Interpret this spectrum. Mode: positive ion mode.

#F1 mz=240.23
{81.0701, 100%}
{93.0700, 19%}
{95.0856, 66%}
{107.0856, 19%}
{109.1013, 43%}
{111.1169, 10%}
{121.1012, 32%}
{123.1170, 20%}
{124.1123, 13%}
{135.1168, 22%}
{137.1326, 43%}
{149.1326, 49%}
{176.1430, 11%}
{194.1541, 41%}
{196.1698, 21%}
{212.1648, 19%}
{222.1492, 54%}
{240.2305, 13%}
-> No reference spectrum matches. Formula: undetermined. Retention 372 s.

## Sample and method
Source given for the study: environmental samples
Acquired on: Q Exactive
Preparation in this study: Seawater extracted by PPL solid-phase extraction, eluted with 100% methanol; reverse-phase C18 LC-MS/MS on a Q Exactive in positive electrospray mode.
Material: seawater dissolved organic matter
Method: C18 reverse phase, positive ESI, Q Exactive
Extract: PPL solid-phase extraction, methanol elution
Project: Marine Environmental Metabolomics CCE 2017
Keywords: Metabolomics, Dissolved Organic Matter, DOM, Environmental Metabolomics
